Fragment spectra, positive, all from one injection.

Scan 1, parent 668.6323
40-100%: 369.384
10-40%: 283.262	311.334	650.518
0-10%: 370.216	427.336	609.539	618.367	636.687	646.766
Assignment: Ion formula probably C45H82NO2+. A better scan would help confirm this. Some main peaks are unassigned, so the spectrum may be mixed. RT = 1747 s

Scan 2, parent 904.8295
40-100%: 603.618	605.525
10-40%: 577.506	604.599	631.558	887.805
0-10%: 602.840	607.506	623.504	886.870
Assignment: Ion formula probably C57H110NO6+. A better scan would help confirm this. RT = 1737 s

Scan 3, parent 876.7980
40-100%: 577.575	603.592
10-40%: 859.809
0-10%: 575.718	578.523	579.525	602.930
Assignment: Ion formula C55H106NO6+; adduct and structure open. A better scan would help confirm this. RT = 1732 s

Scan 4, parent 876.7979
40-100%: 577.506 [C36H67NO4+•]	603.541
10-40%: 859.792
0-10%: 575.655	578.369	579.482	602.853
Assignment: Ion formula probably C55H106NO6+. (p = 0.80). RT = 1755 s

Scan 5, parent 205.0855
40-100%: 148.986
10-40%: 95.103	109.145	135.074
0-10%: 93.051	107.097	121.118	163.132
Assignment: Ion formula C12H13O3+; adduct and structure open. A better scan would help confirm this. Some main peaks are unassigned, so the spectrum may be mixed. RT = 1739 s

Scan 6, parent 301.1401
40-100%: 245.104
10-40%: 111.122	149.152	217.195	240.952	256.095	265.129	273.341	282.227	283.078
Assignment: Ion formula probably C16H22NaO4+. A better scan would help confirm this. RT = 1728 s

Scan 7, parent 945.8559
40-100%: 603.564 [C35H75N2O5+]	604.581	645.607 [C42H79NO3+•]	646.602 [C41H78N2O3+•]	927.848 [C59H111N2O5+]	928.907
10-40%: 647.576	648.658 [C47H84+•]	671.599 [C44H79O4+]	672.607 [C44H80O4+•]
Assignment: Ion formula probably C59H113N2O6+. This ion alone may not settle the call. (p = 0.74). RT = 1718 s

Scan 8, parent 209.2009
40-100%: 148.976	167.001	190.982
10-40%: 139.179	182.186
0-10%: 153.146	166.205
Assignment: Ion formula C13H25N2+; adduct and structure open. A better scan would help confirm this. Some main peaks are unassigned, so the spectrum may be mixed. RT = 1808 s

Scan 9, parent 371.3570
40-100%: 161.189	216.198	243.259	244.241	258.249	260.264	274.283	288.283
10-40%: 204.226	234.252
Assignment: Ion formula probably C27H45+. What was isolated is the M+2 isotope of that ion. RT = 1741 s

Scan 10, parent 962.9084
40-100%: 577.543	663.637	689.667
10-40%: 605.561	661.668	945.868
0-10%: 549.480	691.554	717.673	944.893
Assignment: Ion formula probably C61H120NO6+. A better scan would help confirm this. (p = 0.78). RT = 1852 s

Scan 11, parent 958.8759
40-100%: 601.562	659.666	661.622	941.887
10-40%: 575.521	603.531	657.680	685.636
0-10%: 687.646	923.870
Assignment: Ion formula probably C61H116NO6+. RT = 1756 s

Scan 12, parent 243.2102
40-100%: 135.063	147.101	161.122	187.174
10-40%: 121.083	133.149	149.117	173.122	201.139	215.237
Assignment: Ion formula C18H27+; adduct and structure open. A better scan would help confirm this. Some main peaks are unassigned, so the spectrum may be mixed. RT = 1745 s

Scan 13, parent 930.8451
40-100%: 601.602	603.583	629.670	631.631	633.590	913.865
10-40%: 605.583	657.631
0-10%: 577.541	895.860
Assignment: Ion formula probably C59H112NO6+. RT = 1717 s

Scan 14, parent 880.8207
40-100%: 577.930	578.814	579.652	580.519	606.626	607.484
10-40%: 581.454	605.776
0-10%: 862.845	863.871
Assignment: Ion formula probably C55H108NO6+. What was isolated is the M+2 isotope of that ion. RT = 1710 s

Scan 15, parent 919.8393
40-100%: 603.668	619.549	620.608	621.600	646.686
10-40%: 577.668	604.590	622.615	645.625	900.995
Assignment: Ion formula probably C57H111N2O6+. A better scan would help confirm this. RT = 1712 s

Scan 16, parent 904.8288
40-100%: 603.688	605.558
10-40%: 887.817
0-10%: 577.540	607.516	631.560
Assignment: Ion formula probably C57H110NO6+. RT = 1715 s

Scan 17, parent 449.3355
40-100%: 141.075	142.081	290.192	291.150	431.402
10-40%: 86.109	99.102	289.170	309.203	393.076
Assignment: Ion formula probably C26H45N2O4+. A better scan would help confirm this. Some main peaks are unassigned, so the spectrum may be mixed. RT = 1763 s

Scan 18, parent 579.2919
40-100%: 301.141 [C16H22NaO4+]
10-40%: 95.085 [C7H11+]	97.101 [C7H13+]	109.101 [C8H13+]	123.116 [C9H15+]
0-10%: 111.116 [C8H15+]	121.101 [C9H13+]	133.087	135.118 [C10H15+]	266.256
Assignment: Ion formula probably C32H44NaO8+. (p = 0.59). RT = 1864 s

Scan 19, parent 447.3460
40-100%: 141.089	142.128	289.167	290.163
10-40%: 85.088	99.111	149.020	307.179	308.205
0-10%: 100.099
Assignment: Ion formula probably C28H47O4+. A better scan would help confirm this. Some main peaks are unassigned, so the spectrum may be mixed. RT = 1864 s

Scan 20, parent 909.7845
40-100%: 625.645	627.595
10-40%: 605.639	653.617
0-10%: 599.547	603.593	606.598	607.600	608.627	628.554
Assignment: Ion formula C57H106NaO6+; adduct and structure open. A better scan would help confirm this. RT = 1710 s

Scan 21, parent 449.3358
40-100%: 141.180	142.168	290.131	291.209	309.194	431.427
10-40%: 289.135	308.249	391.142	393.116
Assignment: Ion formula probably C26H45N2O4+. A better scan would help confirm this. Some main peaks are unassigned, so the spectrum may be mixed. RT = 1849 s

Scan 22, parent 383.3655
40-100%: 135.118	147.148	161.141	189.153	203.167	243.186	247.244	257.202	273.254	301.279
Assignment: Ion formula C28H47+; adduct and structure open. A better scan would help confirm this. Some main peaks are unassigned, so the spectrum may be mixed. RT = 1715 s

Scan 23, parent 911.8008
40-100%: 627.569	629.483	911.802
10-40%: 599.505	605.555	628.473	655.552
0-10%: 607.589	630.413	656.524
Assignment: Ion formula C57H108NaO6+; adduct and structure open. A better scan would help confirm this. RT = 1752 s

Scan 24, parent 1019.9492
40-100%: 369.352 [C27H45+]	1019.951 [C72H123O2+ precursor]
10-40%: 95.085 [C7H11+]	109.101 [C8H13+]	135.117 [C10H15+]	147.117 [C11H15+]	149.132 [C11H17+]	161.132 [C12H17+]	175.148 [C13H19+]	737.696 [C54H89+]
Assignment: Likely formula C72H122O2 ([M+H]+, ion C72H123O2+). A better scan would help confirm this. (p = 0.71). RT = 1743 s.
Ranked candidates for C72H122O2 [M+H]+: CC(C)CCCC(C)C1CCC2C3CC=C4CC(CCCCCCCCC=CCCCCCCCC(=O)OC5CCC6(C)C(=CCC7C6CCC6(C)C(C(C)CCCC(C)C)CCC76)C5)CCC4(C)C3CCC12C, p=25%; none of these, p=75%

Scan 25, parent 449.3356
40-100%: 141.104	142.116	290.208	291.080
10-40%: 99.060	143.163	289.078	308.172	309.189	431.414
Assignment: Ion formula probably C26H45N2O4+. A better scan would help confirm this. Some main peaks are unassigned, so the spectrum may be mixed. RT = 1801 s

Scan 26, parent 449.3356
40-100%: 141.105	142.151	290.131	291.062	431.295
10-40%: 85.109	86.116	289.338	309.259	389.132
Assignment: Ion formula probably C26H45N2O4+. A better scan would help confirm this. Some main peaks are unassigned, so the spectrum may be mixed. RT = 1899 s

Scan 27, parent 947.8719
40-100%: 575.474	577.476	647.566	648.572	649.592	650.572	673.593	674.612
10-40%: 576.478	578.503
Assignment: Ion formula probably C59H115N2O6+. A better scan would help confirm this. RT = 1753 s

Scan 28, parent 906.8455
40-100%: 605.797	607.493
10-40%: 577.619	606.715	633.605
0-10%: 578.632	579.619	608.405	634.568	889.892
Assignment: Ion formula probably C57H112NO6+. RT = 1749 s

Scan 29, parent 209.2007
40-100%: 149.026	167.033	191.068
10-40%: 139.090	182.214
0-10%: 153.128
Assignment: Ion formula C13H25N2+; adduct and structure open. A better scan would help confirm this. Some main peaks are unassigned, so the spectrum may be mixed. RT = 1781 s

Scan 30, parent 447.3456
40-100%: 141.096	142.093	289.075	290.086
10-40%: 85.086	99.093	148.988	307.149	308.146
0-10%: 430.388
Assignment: Ion formula probably C28H47O4+. A better scan would help confirm this. Some main peaks are unassigned, so the spectrum may be mixed. RT = 1777 s

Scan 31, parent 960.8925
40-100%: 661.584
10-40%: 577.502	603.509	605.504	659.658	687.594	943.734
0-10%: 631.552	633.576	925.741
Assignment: Ion formula probably C61H118NO6+. Some main peaks are unassigned, so the spectrum may be mixed. RT = 1793 s

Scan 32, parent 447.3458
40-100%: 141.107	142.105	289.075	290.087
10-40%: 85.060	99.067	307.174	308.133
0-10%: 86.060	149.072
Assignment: Ion formula probably C28H47O4+. A better scan would help confirm this. Some main peaks are unassigned, so the spectrum may be mixed. RT = 1839 s

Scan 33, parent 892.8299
40-100%: 591.661	593.586 [C39H77O3+]	605.622 [C41H81O2+]
10-40%: 577.588	579.608 [C39H79O2+]	619.622	875.856
0-10%: 563.562	592.611	607.606
Assignment: Ion formula probably C56H110NO6+. (p = 0.64). RT = 1731 s

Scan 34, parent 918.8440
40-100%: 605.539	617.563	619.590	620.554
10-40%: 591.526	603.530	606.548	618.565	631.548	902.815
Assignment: Ion formula probably C58H112NO6+. RT = 1727 s

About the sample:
Organism or sample type: Homo sapiens
Preparation in this study: Modified Folch chloroform/methanol extraction of 25 µL plasma; reversed-phase CSH C18 LC with positive ESI on an LTQ Orbitrap Velos; Agilent 6560 IM-QTOF also used.
Material: plasma
Method: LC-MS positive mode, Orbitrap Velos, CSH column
Extract: modified Folch chloroform/methanol
Project: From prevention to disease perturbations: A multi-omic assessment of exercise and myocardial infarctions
